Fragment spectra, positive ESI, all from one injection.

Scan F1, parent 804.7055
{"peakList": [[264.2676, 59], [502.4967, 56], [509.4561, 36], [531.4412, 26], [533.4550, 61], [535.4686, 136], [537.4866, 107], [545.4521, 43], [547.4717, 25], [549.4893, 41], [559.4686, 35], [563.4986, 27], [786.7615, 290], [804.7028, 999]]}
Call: Composition C50H94NO6+; not identified further. Class: Glycerolipids. (p = 0.98). Elutes at 9.8 min.
Assigned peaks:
  264.2676 = C18H34N+
  502.4967 = C34H64NO+
  509.4561 = C32H61O4+
  531.4412 = C34H59O4+
  533.4550 = C34H61O4+
  535.4686 = C34H63O4+
  537.4866 = C34H65O4+
  545.4521 = C35H61O4+
  547.4717 = C35H63O4+
  549.4893 = C35H65O4+
  559.4686 = C36H63O4+
  563.4986 = C36H67O4+
  804.7028 = C50H94NO6+ (precursor)

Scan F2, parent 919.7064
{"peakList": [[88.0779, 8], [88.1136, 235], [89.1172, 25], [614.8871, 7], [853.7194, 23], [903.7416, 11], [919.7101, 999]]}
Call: Tentative composition C57H100KO6+. Another ion of the same compound would help confirm this. Elutes at 10.3 min.

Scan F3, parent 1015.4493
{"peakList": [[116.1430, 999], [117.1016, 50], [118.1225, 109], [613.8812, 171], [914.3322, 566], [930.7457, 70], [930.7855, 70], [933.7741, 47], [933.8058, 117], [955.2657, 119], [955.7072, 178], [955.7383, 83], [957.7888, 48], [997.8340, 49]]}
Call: Fragments with one fitting formula: 118.1225 C6H16NO+, 116.1430 C7H18N+. Elutes at 10.4 min.

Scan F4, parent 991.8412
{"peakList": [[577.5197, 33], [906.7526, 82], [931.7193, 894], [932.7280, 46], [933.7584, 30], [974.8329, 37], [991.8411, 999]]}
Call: Tentative composition C63H111N2O6+. Another ion of the same compound would help confirm this. Elutes at 10.5 min.

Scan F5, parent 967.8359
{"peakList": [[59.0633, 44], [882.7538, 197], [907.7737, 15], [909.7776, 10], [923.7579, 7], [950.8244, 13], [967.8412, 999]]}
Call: Tentative composition C61H111N2O6+. Another ion of the same compound would help confirm this. (p = 0.84). Elutes at 10.5 min.
Assigned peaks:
  882.7538 = C56H100NO6+
  907.7737 = C59H103O6+
  967.8412 = C61H111N2O6+ (precursor)

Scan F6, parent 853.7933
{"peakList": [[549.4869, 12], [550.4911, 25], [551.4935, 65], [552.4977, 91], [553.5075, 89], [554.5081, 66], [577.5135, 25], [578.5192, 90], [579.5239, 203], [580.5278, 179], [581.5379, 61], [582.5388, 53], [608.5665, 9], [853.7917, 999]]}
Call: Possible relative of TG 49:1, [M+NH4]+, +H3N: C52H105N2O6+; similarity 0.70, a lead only. Elutes at 10.6 min.

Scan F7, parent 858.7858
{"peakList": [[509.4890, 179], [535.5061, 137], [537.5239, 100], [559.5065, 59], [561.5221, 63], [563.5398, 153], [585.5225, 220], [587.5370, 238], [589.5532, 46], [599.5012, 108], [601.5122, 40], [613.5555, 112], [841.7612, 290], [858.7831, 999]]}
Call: Likely formula C55H100O5 ([M+NH4]+, ion C55H104NO5+). Class: Glycerolipids. (p = 0.88). Elutes at 10.6 min.
Assigned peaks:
  509.4890 = C33H65O3+
  535.5061 = C35H67O3+
  537.5239 = C35H69O3+
  559.5065 = C37H67O3+
  561.5221 = C37H69O3+
  563.5398 = C37H71O3+
  585.5225 = C39H69O3+
  587.5370 = C39H71O3+
  589.5532 = C39H73O3+
  613.5555 = C41H73O3+
  841.7612 = C55H101O5+
  858.7831 = C55H104NO5+ (precursor)

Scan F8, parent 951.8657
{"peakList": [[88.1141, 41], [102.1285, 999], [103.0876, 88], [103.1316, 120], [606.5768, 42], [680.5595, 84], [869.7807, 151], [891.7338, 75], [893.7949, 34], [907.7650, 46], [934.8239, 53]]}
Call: Fragments with one fitting formula: 103.0876 C4H11N2O+, 102.1285 C6H16N+. Elutes at 10.9 min.

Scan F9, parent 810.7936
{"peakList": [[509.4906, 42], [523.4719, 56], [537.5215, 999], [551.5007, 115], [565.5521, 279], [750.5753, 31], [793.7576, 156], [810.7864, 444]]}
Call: Tentative composition C51H104NO5+. Elutes at 10.9 min.
Assigned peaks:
  509.4906 = C33H65O3+
  537.5215 = C35H69O3+
  565.5521 = C37H73O3+
  793.7576 = C51H101O5+
  810.7864 = C51H104NO5+ (precursor)

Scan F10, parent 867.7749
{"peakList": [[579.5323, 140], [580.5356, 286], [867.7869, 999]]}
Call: Composition C55H104NaO5+; not identified further. Another ion of the same compound would help confirm this. Elutes at 10.9 min.

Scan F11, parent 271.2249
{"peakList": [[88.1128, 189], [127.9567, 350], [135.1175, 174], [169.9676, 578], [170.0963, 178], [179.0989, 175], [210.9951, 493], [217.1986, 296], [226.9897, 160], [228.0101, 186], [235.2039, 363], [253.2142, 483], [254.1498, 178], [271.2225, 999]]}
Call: Losses from the precursor: H2O to 253.2142, 2 H2O to 235.2039. Elutes at 11.2 min.

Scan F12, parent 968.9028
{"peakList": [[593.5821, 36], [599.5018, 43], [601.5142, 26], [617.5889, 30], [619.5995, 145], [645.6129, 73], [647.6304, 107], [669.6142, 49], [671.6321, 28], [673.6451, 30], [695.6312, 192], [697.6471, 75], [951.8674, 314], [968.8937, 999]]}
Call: Tentative composition C63H118NO5+. Elutes at 11.3 min.
Assigned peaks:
  593.5821 = C39H77O3+
  599.5018 = C39H67O4+
  601.5142 = C39H69O4+
  617.5889 = C41H77O3+
  619.5995 = C41H79O3+
  645.6129 = C43H81O3+
  647.6304 = C43H83O3+
  669.6142 = C45H81O3+
  671.6321 = C45H83O3+
  673.6451 = C45H85O3+
  695.6312 = C47H83O3+
  697.6471 = C47H85O3+
  951.8674 = C63H115O5+
  968.8937 = C63H118NO5+ (precursor)

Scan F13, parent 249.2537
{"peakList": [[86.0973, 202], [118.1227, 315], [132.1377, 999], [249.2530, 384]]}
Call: Fragments with one fitting formula: 132.1377 C7H18NO+, 118.1227 C6H16NO+. Elutes at 11.3 min.

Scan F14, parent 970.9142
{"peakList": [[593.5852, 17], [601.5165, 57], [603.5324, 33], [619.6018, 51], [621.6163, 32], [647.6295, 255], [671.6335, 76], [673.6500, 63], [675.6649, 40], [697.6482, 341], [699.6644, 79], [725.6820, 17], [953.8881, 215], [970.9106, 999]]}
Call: Tentative composition C63H120NO5+. Elutes at 11.5 min.
Assigned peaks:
  593.5852 = C39H77O3+
  601.5165 = C39H69O4+
  603.5324 = C39H71O4+
  619.6018 = C41H79O3+
  621.6163 = C41H81O3+
  647.6295 = C43H83O3+
  671.6335 = C45H83O3+
  673.6500 = C45H85O3+
  675.6649 = C45H87O3+
  697.6482 = C47H85O3+
  699.6644 = C47H87O3+
  725.6820 = C49H89O3+
  953.8881 = C63H117O5+
  970.9106 = C63H120NO5+ (precursor)

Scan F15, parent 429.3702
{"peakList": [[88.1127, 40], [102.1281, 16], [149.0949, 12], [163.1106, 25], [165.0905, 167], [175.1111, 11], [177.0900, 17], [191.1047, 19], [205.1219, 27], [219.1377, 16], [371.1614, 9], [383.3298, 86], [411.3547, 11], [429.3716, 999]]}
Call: Tentative composition C29H49O2+. The call may need more than this one scan. (p = 0.68). Elutes at 11.6 min.
Assigned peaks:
  149.0949 = C10H13O+
  163.1106 = C11H15O+
  165.0905 = C10H13O2+
  175.1111 = C12H15O+
  177.0900 = C11H13O2+
  205.1219 = C13H17O2+
  219.1377 = C14H19O2+
  383.3298 = C27H43O+
  429.3716 = C29H49O2+ (precursor)
Ranked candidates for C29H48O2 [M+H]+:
  CCC(CCC(C)C1CCC2C3C(=O)C=C4CC(O)CCC4(C)C3CCC12C)C(C)C: 22%
  Stigmastane-3,6-dione, CCC(CCC(C)C1CCC2C3CC(=O)C4CC(=O)CCC4(C)C3CCC12C)C(C)C: 3%
  CCC(CCC(C)C1CCC2C3C(C=O)=C4CC(O)CCC4(C)C3CCC12C)C(C)C: 3%
  something else: 72%

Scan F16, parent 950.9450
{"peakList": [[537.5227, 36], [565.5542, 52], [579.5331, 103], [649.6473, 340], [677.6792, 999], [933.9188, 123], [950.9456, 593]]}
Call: Tentative composition C61H124NO5+. Elutes at 12.3 min.
Assigned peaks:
  565.5542 = C37H73O3+
  649.6473 = C43H85O3+
  677.6792 = C45H89O3+
  933.9188 = C61H121O5+
  950.9456 = C61H124NO5+ (precursor)

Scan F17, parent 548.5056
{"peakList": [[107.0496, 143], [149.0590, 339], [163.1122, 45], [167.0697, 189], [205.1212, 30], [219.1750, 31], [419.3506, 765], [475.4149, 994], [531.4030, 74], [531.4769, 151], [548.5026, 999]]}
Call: Likely Irganox 1076, CCCCCCCCCCCCCCCCCCOC(=O)CCc1cc(C(C)(C)C)c(O)c(C(C)(C)C)c1 or a close isomer (C35H62O3, [M+NH4]+). Class: Fatty Acyls. (p = 0.90). Elutes at 12.4 min.
Assigned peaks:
  107.0496 = C7H7O+
  149.0590 = C9H9O2+
  163.1122 = C11H15O+
  167.0697 = C9H11O3+
  419.3506 = C27H47O3+
  475.4149 = C31H55O3+
  531.4769 = C35H63O3+
  548.5026 = C35H66NO3+ (precursor)
Ranked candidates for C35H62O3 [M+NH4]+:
  Irganox 1076, CCCCCCCCCCCCCCCCCCOC(=O)CCc1cc(C(C)(C)C)c(O)c(C(C)(C)C)c1: 41%
  something else: 59%

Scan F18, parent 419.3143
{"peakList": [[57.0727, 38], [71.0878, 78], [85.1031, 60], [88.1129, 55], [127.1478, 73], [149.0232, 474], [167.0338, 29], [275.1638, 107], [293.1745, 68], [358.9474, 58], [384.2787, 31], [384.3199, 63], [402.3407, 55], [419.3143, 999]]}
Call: [M+H]+ of C26H42O4; a weak lead is Diisononyl phthalate, CC(C)CCCCCCOC(=O)c1ccccc1C(=O)OCCCCCCC(C)C or something close to it. The call may need more than this one scan. (p = 0.55). Elutes at 12.7 min.
Assigned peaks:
  127.1478 = C9H19+
  149.0232 = C8H5O3+
  167.0338 = C8H7O4+
  275.1638 = C17H23O3+
  293.1745 = C17H25O4+
  419.3143 = C26H43O4+ (precursor)
Ranked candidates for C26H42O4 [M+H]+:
  Diisononyl phthalate, CC(C)CCCCCCOC(=O)c1ccccc1C(=O)OCCCCCCC(C)C: 40%
  Bis(3,5,5-trimethylhexyl) phthalate, CC(CCOC(=O)c1ccccc1C(=O)OCCC(C)CC(C)(C)C)CC(C)(C)C: 6%
  something else: 54%

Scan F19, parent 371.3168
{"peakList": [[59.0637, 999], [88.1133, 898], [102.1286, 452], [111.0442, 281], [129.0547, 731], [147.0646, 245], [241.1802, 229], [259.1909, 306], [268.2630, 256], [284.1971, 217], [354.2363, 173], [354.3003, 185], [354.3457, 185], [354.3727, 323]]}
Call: Tentative composition C22H43O4+. Elutes at 12.8 min.

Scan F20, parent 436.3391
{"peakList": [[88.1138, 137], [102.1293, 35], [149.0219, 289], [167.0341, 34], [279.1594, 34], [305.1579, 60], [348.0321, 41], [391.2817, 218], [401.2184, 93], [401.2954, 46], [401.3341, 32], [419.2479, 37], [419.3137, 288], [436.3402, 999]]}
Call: Losses from the precursor: NH3 to 419.3137, C2H7N to 391.2817. Elutes at 12.8 min.

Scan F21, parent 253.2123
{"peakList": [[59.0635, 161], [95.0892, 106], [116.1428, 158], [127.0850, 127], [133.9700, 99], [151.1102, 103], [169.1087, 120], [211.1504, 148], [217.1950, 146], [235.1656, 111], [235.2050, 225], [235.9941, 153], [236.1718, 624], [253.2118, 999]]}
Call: Fragments with one fitting formula: 116.1428 C7H18N+. Elutes at 13.1 min.

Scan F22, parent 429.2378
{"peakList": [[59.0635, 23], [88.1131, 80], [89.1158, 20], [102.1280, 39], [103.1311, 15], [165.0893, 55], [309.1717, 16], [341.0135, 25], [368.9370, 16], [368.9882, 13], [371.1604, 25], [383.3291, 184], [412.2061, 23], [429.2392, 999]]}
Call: Fragments with one fitting formula: 102.1280 C6H16N+, 88.1131 C5H14N+. Elutes at 13.1 min.

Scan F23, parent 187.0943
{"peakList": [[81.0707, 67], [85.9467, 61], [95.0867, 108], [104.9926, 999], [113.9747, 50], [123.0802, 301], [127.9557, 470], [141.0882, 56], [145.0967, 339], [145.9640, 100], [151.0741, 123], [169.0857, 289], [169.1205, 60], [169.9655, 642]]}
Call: Losses from the precursor: 2 H2O to 151.0741. Elutes at 13.3 min.

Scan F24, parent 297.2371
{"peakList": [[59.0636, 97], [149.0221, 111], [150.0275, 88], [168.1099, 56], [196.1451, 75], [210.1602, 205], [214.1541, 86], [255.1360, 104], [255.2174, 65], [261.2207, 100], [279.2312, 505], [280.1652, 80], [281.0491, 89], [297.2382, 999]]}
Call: Unassigned. Elutes at 13.3 min.

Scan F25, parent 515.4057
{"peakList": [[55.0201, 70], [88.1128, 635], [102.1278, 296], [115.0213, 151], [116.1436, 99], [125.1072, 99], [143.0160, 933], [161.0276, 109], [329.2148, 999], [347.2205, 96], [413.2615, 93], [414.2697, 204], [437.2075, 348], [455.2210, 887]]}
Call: Fragments with one fitting formula: 125.1072 C7H13N2+, 116.1436 C7H18N+, 102.1278 C6H16N+, 88.1128 C5H14N+. Elutes at 13.4 min.

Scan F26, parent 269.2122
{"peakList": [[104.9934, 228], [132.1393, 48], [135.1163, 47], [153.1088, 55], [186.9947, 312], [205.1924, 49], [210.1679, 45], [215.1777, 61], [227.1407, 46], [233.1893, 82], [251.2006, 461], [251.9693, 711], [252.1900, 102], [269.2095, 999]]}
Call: Losses from the precursor: H2O to 251.2006. Fragments with one fitting formula: 135.1163 C10H15+, 132.1393 C7H18NO+. Elutes at 13.5 min.

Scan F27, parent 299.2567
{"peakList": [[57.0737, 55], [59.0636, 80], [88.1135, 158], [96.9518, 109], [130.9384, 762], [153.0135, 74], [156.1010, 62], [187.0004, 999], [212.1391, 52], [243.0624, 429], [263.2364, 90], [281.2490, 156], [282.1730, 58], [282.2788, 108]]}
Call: Tentative composition C18H35O3+. The call may need more than this one scan. Some main peaks are unassigned, so the spectrum may be mixed. Elutes at 13.7 min.

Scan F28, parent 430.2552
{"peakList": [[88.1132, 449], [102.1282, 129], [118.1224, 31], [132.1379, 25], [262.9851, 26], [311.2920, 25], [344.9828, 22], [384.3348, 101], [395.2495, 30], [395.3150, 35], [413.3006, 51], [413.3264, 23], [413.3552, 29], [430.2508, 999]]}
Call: Formula candidates: C20H36N3O7+ 0.08. Fragments with one fitting formula: 132.1379 C7H18NO+, 118.1224 C6H16NO+, 102.1282 C6H16N+, 88.1132 C5H14N+. Elutes at 13.7 min.

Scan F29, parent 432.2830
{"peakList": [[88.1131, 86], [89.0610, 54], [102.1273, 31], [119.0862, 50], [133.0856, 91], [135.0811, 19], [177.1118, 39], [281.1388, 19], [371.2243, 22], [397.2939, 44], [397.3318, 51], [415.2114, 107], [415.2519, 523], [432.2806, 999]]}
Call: Fragments with one fitting formula: 119.0862 C9H11+, 102.1273 C6H16N+, 88.1131 C5H14N+. Elutes at 13.8 min.

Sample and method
Sample origin: Homo sapiens
Study design: Glioblastoma stem-like cells (GSC 8-11) were transduced with lentiviral shRNA against ACADM (two hairpins) or a scrambled control to see how lipid levels change when ACADM is knocked down. Each sample was split into four replicates for lipidomics.
Strain: GSC 8-11
Genotype: ACADM knockdown (shACADM6)
Material: cultured cells
Study: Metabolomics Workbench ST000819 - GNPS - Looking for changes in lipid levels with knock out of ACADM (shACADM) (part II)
